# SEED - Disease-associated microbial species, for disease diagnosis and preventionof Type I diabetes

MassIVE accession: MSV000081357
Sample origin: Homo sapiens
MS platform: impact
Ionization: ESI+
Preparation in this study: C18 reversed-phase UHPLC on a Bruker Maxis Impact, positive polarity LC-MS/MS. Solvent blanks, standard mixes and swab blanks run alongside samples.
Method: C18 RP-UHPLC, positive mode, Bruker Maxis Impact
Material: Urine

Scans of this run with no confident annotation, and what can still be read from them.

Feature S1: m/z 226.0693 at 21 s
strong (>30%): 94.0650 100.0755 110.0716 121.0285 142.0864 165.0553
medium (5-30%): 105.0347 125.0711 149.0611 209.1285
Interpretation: Ion C8H13NNaO5+, likely [M+Na]+ of C8H13NO5; structure open. Class: Carboxylic acids and derivatives. Another ion of the same compound would help confirm this. Estimated probability 0.88.
Peaks:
94.0650 C6H8N+ (C2H5NaO5 lost)
100.0755 C5H10NO+ (C3H3NaO4 lost)
105.0347 C7H5O+ (CH8NNaO4 lost)
121.0285 C7H5O2+ (CH8NNaO3 lost)
142.0864 C7H12NO2+ (CHNaO3 lost)

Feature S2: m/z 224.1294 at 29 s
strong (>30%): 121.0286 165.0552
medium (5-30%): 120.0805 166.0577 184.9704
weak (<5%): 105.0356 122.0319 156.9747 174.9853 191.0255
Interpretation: Ion C12H18NO3+, likely [M]+ of C12H18NO3; structure open. Estimated probability 0.74.
Structure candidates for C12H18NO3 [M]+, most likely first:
4-Hydroxybenzoylcholine, C[N+](C)(C)CCOC(=O)c1ccc(O)cc1, p=30%
not listed, p=70%
Peaks:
120.0805 C8H10N+ (C4H8O3 lost)
121.0286 C7H5O2+ (C5H13NO lost)
165.0552 C9H9O3+ (C3H9N lost)

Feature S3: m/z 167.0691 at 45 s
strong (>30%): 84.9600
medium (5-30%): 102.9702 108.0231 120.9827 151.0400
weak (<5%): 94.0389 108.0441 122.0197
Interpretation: Reads as inorganic or metal-containing ion. Estimated probability 0.80.

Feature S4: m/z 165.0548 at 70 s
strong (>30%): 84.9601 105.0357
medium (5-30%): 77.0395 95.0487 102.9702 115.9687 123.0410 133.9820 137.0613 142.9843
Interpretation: Reads as inorganic or metal-containing ion. Estimated probability 0.80.

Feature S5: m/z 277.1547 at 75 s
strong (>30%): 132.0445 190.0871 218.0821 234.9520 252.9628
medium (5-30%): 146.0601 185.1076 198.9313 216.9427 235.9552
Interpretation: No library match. No formula scored well. Mass differences fit C3H9N to 218.0821.

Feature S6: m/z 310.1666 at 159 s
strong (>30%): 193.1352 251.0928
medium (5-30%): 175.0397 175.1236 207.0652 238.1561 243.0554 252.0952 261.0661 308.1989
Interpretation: Tentative composition C16H24NO5+. Class: Cinnamic acids and derivatives. Estimated probability 0.89.
Peaks:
207.0652 C11H11O4+ (C5H13NO lost)
251.0928 C13H15O5+ (C3H9N lost)

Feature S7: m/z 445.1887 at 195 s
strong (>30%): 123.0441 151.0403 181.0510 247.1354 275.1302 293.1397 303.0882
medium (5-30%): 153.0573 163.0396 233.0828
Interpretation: Ion formula C24H29O8+; adduct and structure open. This scan alone may not settle the call. Estimated probability 0.94.
Peaks:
123.0441 C7H7O2+
151.0403 C8H7O3+
163.0396 C9H7O3+
181.0510 C9H9O4+
233.0828 C13H13O4+
247.1354 C15H19O3+ (C9H10O5 lost)
275.1302 C16H19O4+ (C8H10O4 lost)
293.1397 C16H21O5+ (C8H8O3 lost)
303.0882 C16H15O6+ (C8H14O2 lost)

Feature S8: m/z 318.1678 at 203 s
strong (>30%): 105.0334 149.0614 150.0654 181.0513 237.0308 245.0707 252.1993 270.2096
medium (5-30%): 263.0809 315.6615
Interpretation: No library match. No formula scored well.

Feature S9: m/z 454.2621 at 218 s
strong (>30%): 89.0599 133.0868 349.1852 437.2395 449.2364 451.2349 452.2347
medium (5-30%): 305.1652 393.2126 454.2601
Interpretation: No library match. Formula candidates: C24H40NO5S+ (score 0.47, explains 78%). Fragments with one fitting formula: 89.0599 C4H9O2+.

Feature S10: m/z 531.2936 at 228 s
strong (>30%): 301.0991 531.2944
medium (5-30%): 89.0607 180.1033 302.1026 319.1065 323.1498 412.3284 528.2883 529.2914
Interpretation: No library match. No formula scored well. Fragments with one fitting formula: 89.0607 C4H9O2+.

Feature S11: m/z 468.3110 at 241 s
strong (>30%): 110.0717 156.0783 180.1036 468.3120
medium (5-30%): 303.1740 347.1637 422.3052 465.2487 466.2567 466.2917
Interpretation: Tentative composition C24H42N3O6+. Estimated probability 0.77.
Peaks:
110.0717 C5H8N3+
180.1036 C10H14NO2+
422.3052 C23H40N3O4+ (CH2O2 lost)
468.3120 C24H42N3O6+ precursor

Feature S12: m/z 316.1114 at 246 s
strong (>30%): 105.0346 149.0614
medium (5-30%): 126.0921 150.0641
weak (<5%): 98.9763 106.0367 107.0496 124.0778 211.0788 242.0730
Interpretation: Tentative composition C19H16FNNaO+. Another ion of the same compound would help confirm this. Estimated probability 0.65.
Peaks:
105.0346 C7H5O+
107.0496 C7H7O+
126.0921 C7H12NO+ (C12H4FNa lost)

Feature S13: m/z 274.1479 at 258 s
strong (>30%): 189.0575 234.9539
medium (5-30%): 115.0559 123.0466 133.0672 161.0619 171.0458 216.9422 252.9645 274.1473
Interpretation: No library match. No formula scored well.

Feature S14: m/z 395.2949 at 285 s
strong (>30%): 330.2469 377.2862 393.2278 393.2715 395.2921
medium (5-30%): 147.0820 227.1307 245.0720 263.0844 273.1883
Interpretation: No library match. No formula scored well. Mass differences fit H2O to 377.2862.

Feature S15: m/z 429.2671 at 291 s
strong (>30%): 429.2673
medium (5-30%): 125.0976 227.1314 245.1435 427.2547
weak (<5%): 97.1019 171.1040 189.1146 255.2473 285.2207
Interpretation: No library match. No formula scored well. Fragments with one fitting formula: 97.1019 C7H13+.
